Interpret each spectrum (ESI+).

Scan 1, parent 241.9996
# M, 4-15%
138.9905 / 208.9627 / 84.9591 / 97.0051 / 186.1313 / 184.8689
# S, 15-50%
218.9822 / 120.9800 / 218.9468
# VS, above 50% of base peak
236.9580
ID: Likely inorganic or metal-containing ion. Eluted at 0.6 min.

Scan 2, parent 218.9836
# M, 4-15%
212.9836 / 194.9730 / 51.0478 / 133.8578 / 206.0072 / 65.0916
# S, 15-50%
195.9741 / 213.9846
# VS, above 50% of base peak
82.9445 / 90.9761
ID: Likely inorganic or metal-containing ion. Eluted at 0.6 min.

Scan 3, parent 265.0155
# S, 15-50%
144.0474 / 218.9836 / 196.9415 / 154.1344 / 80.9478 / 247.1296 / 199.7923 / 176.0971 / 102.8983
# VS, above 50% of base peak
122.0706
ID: Likely inorganic or metal-containing ion. A better scan would help confirm this. Eluted at 0.6 min.

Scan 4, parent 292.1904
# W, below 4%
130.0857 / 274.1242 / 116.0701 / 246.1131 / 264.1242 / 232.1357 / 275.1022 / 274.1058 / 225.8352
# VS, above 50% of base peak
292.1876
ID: Low-mass fragments fit 130.0857 C6H12NO2+, 116.0701 C5H10NO2+. Eluted at 0.7 min.

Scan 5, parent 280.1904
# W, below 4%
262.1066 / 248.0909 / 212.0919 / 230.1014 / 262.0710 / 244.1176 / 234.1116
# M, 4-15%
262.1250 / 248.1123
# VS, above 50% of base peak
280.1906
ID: Best ion formula, uncertain: C16H26NO3+. The call may need more than this one scan. Eluted at 0.7 min.

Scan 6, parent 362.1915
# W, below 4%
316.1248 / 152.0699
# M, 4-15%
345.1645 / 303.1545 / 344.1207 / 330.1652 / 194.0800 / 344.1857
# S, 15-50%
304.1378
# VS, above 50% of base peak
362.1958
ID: Candidate ion formulas, none certain: C15H28N3O7+, score 0.90; C16H32N3O2S2+, score 0.10. Under C15H28N3O7+: fragments: 345.1645 C15H25N2O7+, 330.1652 C14H24N3O6+, 304.1378 C13H22NO7+, 303.1545 C13H23N2O6+, 194.0800 C10H12NO3+, 152.0699 C8H10NO2+. Neutral losses: NH3 to 345.1645, CH4O to 330.1652. Eluted at 0.9 min.

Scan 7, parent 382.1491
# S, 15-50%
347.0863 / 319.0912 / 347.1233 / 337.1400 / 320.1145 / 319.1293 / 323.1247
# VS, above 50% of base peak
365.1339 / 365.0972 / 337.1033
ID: Likely metal adduct ion. A better scan would help confirm this. Eluted at 1.0 min.

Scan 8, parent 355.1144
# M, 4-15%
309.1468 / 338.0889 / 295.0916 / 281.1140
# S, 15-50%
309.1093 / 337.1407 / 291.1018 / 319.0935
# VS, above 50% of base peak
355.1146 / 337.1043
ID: Neutral losses: 2 H2O to 319.0935, CH2O2 to 309.1093, C2H4O2 to 295.0916, C2H2O3 to 281.1140. Eluted at 1.1 min.

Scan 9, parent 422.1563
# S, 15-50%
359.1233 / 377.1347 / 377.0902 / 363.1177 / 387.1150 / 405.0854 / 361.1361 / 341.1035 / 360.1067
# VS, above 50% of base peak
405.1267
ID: Neutral losses: CH3NO to 377.1347. Eluted at 1.2 min.

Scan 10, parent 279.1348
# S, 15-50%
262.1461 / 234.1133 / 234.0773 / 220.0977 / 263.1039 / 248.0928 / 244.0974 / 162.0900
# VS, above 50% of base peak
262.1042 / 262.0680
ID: Neutral losses: CH5N to 248.0928, H2O + NH3 to 244.0974, CH3NO to 234.1133, C2H7N to 234.0773. Eluted at 1.5 min.

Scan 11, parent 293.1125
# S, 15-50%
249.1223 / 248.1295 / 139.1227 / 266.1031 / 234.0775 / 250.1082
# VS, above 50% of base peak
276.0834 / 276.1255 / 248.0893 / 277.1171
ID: Best ion formula, uncertain: C14H17N2O5+. A better scan would help confirm this. Eluted at 1.9 min.

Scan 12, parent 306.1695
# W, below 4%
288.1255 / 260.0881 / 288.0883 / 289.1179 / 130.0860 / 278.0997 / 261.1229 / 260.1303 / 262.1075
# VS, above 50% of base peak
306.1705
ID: Best ion formula, uncertain: C17H24NO4+. A better scan would help confirm this. Eluted at 1.9 min.

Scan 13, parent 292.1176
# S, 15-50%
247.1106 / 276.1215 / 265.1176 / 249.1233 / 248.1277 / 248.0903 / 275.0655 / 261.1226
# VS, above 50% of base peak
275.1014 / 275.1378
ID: Neutral losses: CO2 to 248.1277. Eluted at 2.2 min.

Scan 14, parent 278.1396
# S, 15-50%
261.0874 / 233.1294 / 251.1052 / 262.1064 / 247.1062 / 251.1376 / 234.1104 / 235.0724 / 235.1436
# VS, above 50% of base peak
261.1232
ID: Reads as calcium adduct ion (CaC9H24N3O4+). Eluted at 2.3 min.

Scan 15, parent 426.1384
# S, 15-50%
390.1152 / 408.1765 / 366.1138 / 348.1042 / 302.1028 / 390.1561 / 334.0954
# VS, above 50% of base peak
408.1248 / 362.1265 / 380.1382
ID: Neutral losses: 2 H2O to 390.1152. Eluted at 2.5 min.

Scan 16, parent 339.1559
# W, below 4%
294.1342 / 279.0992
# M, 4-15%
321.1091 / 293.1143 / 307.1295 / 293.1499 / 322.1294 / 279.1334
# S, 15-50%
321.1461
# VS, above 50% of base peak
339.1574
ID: Neutral losses: NH3 to 322.1294, CH4O to 307.1295, CH2O2 to 293.1499, C2H6O to 293.1143. Eluted at 2.6 min.

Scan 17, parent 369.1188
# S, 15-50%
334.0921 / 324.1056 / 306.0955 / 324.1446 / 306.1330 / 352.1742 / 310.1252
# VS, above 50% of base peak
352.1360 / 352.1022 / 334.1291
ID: Unassigned. Eluted at 2.7 min.

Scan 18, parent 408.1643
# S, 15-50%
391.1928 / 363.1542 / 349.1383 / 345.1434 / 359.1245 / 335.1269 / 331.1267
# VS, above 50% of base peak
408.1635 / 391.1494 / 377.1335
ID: No annotation. Eluted at 3.1 min.

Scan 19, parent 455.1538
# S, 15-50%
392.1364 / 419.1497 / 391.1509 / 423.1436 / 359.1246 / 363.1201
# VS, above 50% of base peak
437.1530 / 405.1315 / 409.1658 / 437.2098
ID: No confident match or formula. Eluted at 3.2 min.

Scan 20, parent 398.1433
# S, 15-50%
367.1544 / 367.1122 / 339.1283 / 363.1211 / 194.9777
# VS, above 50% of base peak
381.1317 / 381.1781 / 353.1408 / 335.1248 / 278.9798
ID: Unknown. Eluted at 3.2 min.

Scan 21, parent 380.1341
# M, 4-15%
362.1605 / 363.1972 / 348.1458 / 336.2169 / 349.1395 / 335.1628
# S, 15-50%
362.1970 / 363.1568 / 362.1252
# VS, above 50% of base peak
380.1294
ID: No confident match or formula. Eluted at 3.4 min.

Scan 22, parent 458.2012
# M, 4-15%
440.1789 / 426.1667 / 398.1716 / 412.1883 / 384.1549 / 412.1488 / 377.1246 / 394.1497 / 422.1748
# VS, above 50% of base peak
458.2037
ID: Not annotated. Eluted at 3.9 min.

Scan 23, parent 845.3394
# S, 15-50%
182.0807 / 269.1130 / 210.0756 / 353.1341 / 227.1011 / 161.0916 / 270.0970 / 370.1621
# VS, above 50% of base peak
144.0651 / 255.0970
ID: Low-mass fragments fit 161.0916 C6H13N2O3+, 144.0651 C6H10NO3+. Eluted at 3.9 min.

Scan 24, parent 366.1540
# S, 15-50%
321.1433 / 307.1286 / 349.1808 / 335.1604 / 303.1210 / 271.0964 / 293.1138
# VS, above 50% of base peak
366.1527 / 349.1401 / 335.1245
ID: Best ion formula, uncertain: C18H24NO7+. Eluted at 4.3 min.

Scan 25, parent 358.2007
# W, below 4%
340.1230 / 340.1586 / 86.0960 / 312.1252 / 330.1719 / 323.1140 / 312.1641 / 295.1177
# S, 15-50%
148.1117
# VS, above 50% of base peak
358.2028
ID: Candidate ion formulas, none certain: C21H28NO4+, score 0.18. Low-mass fragments fit 148.1117 C10H14N+, 86.0960 C5H12N+. Eluted at 4.5 min.

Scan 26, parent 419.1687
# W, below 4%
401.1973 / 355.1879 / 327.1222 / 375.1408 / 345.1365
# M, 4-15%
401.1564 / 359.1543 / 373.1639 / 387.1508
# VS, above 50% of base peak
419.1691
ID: Best ion formula, uncertain: C22H27O8+. Eluted at 5.1 min.

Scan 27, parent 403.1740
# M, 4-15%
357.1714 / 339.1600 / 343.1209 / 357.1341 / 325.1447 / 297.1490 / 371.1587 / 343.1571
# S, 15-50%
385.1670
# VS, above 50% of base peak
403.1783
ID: No confident match or formula. Eluted at 5.2 min.

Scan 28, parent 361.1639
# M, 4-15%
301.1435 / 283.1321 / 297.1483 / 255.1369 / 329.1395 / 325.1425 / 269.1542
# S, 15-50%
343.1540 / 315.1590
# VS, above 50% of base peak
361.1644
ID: Ion C20H25O6+, likely [M+H]+ of C20H24O6; structure open. Eluted at 6.1 min.

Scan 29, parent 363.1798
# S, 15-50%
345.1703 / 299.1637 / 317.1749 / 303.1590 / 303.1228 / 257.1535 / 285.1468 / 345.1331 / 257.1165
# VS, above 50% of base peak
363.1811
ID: Neutral losses: C2H4O2 to 303.1590, CH2O2 + H2O to 299.1637. Eluted at 6.2 min.

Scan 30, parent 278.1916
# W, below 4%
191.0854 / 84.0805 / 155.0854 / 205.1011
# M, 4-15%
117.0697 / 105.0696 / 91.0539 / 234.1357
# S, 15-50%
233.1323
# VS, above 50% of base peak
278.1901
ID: Neutral losses: C2H7N to 233.1323. Low-mass fragments fit 117.0697 C9H9+, 105.0696 C8H9+, 91.0539 C7H7+, 84.0805 C5H10N+. Eluted at 6.4 min.

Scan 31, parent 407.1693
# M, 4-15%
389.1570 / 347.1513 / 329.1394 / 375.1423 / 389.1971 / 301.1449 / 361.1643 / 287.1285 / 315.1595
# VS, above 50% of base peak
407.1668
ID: Best ion formula, uncertain: C21H27O8+. A better scan would help confirm this. Eluted at 6.5 min.

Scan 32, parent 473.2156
# VS, above 50% of base peak
455.2074 / 455.1653 / 367.1901 / 395.1848 [C24H27O5+ loss of C2H6O3] / 429.1834 / 377.1762 / 409.1996 [C25H29O5+ loss of CH2O2 + H2O] / 367.1526 [C22H23O5+ loss of C4H10O3] / 427.2127 / 353.1776
ID: Best ion formula, uncertain: C26H33O8+. Eluted at 6.7 min.

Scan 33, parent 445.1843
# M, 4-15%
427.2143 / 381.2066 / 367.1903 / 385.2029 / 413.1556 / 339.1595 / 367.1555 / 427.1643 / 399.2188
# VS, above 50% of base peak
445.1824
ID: Best ion formula, uncertain: C24H29O8+. This ion alone may not settle the call. Eluted at 6.9 min.

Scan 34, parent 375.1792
# M, 4-15%
357.1699 / 329.1747 / 315.1590 / 297.1476 [C19H21O3+ loss of C2H6O3] / 311.1635 [C20H23O3+ loss of CH2O2 + H2O] / 343.1544 / 269.1524 [C18H21O2+ loss of C3H6O4] / 357.2065 / 315.1230
# VS, above 50% of base peak
375.1791 [precursor]
ID: Ion C21H27O6+, likely [M+H]+ of C21H26O6; structure open. Eluted at 7.1 min.

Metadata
Source given for the study: environmental samples
MS platform: Q Exactive
This injection: material: deep seawater dissolved organic matter; setting: California Current Ecosystem, deep water (>500 m)
Data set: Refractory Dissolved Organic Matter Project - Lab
Tags: dissolved organic matter
